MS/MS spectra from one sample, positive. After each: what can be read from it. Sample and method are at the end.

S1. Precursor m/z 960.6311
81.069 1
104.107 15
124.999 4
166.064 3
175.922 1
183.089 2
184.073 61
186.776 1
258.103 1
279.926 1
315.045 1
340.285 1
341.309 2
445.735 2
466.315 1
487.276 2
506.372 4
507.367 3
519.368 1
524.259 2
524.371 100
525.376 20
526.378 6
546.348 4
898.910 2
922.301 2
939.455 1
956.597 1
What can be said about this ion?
Tentative composition C54H91NO11P+. Some main peaks are unassigned, so the spectrum may be mixed. Retention 8.3 min.

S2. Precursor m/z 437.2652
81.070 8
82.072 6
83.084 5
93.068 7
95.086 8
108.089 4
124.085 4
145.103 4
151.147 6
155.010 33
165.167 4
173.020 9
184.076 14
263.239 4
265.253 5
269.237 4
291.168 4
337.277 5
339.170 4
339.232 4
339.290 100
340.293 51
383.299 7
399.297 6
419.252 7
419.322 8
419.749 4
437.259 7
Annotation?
Tentative composition C21H42O7P+. Retention 8.2 min.

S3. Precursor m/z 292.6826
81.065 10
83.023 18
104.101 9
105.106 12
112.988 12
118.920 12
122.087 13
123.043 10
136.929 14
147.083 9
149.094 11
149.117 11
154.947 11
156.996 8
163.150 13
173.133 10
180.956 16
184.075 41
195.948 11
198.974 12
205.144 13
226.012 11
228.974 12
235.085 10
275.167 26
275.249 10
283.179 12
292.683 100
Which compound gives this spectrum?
No confident match or formula. Retention 8.5 min.

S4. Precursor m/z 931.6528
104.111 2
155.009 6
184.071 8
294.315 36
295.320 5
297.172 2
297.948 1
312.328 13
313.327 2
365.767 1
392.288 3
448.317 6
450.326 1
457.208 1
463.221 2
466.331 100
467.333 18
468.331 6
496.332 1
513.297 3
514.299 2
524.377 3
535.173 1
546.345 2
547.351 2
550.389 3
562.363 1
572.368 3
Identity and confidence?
Tentative composition C46H97N2O12P2+. Retention 8.4 min.
Fragment ions: 294.315: C20H40N+; 448.317: C23H47NO5P+; 466.331: C30H44NO3+; 468.331: C26H46NO6+

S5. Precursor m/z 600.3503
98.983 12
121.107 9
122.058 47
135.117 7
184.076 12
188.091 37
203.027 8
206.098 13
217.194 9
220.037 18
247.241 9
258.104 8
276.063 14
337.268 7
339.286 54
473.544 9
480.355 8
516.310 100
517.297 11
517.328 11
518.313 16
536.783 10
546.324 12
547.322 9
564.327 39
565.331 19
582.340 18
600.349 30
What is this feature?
Mass differences fit H2O to 582.340, 2 H2O to 564.327. Small ions: 135.117 C10H15+. Retention 7.3 min.

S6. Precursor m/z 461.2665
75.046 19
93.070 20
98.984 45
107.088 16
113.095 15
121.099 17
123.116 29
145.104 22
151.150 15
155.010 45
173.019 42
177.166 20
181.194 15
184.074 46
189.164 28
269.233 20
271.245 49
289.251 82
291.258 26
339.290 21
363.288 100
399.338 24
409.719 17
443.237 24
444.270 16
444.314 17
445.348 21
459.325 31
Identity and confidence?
Small ions: 123.116 C9H15+, 93.070 C7H9+. Retention 8.1 min.

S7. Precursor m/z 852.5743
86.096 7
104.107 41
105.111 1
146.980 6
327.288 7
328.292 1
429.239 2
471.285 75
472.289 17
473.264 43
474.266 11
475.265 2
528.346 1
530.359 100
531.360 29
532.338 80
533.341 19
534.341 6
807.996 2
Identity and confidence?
Tentative composition C47H83NO10P+. Retention 7.8 min.
Fragment ions: 86.096: C5H12N+; 104.107: C5H14NO+; 327.288: C20H39O3+; 473.264: C24H42O7P+; 530.359: C28H53NO6P+; 532.338: C27H51NO7P+

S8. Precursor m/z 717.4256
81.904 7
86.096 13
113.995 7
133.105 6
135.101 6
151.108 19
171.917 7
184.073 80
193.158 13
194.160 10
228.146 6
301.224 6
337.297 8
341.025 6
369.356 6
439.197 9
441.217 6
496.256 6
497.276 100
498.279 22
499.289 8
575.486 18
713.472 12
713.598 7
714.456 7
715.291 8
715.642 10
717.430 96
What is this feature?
Small ions: 135.101 C6H15O3+, 86.096 C5H12N+. Retention 13.2 min.

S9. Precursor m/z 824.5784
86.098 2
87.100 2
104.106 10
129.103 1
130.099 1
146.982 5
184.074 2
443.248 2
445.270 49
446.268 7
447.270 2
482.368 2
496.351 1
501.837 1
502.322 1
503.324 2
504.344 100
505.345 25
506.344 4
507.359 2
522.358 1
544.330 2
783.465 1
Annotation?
A weak lead: PC 38:5;O, C46H82NO9P, [M+H]+. The call may need more than this one scan. Retention 7.5 min.
Fragment ions: 104.106: C5H14NO+; 445.270: C23H42O6P+; 446.268: C29H36NO3+; 504.344: C26H51NO6P+

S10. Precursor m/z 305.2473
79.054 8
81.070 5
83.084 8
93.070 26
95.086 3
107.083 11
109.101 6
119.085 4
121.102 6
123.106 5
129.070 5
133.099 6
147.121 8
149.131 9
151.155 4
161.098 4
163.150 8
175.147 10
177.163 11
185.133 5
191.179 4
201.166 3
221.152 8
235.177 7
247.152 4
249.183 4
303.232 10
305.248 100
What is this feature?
Composition C20H33O2+; not identified further. Retention 8.0 min.

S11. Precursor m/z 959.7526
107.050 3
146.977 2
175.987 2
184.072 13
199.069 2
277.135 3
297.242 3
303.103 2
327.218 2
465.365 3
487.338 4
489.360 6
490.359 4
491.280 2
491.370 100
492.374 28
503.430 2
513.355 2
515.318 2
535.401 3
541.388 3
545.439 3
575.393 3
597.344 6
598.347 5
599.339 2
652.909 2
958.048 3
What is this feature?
Tentative composition C56H104NaO10+. This ion alone may not settle the call. Retention 10.2 min.
Fragment ions: 184.072: C9H12O4+•; 491.370: C28H52NaO5+

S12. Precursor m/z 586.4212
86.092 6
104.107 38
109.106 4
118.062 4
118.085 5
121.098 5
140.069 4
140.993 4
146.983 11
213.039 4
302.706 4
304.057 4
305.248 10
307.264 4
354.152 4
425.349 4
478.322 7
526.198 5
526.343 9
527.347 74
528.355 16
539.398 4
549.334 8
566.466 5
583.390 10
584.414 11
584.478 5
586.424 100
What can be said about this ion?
Mass differences fit C3H9N to 527.347. Small ions: 104.107 C5H14NO+. Retention 9.7 min.

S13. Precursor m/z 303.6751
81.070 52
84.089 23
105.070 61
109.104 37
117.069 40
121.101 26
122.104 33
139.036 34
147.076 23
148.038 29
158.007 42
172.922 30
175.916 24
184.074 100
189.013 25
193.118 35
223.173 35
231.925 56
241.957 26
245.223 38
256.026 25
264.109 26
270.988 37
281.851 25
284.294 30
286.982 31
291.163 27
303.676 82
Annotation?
Not annotated. Retention 8.4 min.

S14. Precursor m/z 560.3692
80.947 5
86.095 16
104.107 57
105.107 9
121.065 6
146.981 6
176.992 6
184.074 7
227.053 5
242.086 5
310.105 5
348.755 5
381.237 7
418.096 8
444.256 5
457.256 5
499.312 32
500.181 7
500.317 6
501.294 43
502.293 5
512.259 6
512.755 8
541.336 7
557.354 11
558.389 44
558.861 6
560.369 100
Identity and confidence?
A weak lead: LPC 19:0, C27H56NO7P, [M+Na]+. Retention 8.7 min.

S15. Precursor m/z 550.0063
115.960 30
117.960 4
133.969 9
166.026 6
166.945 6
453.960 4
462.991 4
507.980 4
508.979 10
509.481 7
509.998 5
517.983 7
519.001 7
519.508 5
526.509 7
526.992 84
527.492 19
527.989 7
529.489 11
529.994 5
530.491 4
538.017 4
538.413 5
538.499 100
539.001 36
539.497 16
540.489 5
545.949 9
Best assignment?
Reads as inorganic or metal-containing ion. This scan alone may not settle the call. Retention 15.0 min.

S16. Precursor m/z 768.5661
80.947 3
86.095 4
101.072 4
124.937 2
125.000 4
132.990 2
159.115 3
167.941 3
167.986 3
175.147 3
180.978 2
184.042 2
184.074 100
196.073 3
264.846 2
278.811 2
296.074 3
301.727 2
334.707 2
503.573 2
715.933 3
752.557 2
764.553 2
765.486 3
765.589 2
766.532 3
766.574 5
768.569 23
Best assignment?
Tentative composition C42H79N3O7P+. This scan alone may not settle the call. Retention 13.6 min.
Fragment ions: 125.000: C2H6O4P+; 184.074: C5H15NO4P+; 768.569: C42H79N3O7P+ precursor

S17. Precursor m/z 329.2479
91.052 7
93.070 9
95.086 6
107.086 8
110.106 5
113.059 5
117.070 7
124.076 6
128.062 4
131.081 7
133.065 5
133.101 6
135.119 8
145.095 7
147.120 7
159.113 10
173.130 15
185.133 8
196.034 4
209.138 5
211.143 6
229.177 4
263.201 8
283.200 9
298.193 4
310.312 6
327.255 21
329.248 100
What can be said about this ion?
Tentative composition C22H33O2+. This scan alone may not settle the call. Retention 7.9 min.

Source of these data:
Species: Homo sapiens
MS platform: maXis 4G
Study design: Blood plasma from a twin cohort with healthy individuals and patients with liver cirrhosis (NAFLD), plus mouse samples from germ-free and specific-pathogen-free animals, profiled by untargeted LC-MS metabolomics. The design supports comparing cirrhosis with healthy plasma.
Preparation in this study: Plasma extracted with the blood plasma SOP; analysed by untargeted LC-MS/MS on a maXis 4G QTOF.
Clinical group: healthy
Material: blood plasma
Title: Nobel twin study blood plasma
Repository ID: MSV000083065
